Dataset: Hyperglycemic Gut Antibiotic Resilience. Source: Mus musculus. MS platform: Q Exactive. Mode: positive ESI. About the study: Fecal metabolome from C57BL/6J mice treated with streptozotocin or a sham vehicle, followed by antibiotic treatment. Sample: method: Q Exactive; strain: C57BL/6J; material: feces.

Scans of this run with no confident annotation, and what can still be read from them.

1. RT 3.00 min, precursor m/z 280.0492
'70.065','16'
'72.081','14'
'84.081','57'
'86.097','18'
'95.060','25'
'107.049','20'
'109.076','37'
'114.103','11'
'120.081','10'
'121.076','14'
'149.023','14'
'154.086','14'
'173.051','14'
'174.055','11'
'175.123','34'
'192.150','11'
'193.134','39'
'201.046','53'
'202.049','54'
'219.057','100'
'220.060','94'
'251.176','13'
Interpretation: Small ions: 121.076 C7H9N2+, 120.081 C8H10N+, 109.076 C6H9N2+, 95.060 C5H7N2+, 86.097 C5H12N+, 84.081 C5H10N+, 72.081 C4H10N+, 70.065 C4H8N+. Formula: undetermined. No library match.

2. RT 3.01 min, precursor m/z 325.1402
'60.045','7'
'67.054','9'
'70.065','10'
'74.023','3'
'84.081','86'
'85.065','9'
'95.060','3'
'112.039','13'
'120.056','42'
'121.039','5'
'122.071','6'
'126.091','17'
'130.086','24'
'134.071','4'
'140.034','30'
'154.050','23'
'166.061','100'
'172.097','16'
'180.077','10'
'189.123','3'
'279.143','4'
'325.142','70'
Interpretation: Small ions: 140.034 C6H6NO3+, 112.039 C5H6NO2+, 84.081 C5H10N+, 70.065 C4H8N+, 67.054 C5H7+, 60.045 C2H6NO+. Formula: undetermined. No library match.

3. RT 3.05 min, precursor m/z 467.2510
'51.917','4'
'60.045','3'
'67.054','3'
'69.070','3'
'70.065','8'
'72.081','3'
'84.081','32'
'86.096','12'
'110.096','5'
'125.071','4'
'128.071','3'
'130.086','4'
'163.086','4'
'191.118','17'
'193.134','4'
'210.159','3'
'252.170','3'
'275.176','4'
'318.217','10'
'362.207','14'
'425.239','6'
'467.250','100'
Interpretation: Ion formula probably C22H35N4O7+. Likely class: Carboxylic acids and derivatives.
Chance of each structure for C22H34N4O7 [M+H]+: 0.11 CC(=O)NC(CCCCN=c1ccn(CCCCC(NC(C)=O)C(=O)O)c(C)c1O)C(=O)O | 0.89 something else
Assigned peaks: 467.250 C22H35N4O7+ (precursor) | 425.239 C20H33N4O6+ loss of C2H2O | 362.207 C19H28N3O4+ | 318.217 C18H28N3O2+ | 275.176 C16H23N2O2+ | 252.170 C13H22N3O2+ | 210.159 C11H20N3O+ | 193.134 C11H17N2O+ | 191.118 C11H15N2O+ | 163.086 C9H11N2O+ | 130.086 C6H12NO2+ | 128.071 C6H10NO2+ | 125.071 C6H9N2O+ | 110.096 C7H12N+ | 86.096 C5H12N+ | 84.081 C5H10N+ | 72.081 C4H10N+ | 70.065 C4H8N+ | 69.070 C5H9+ | 67.054 C5H7+ | 60.045 C2H6NO+
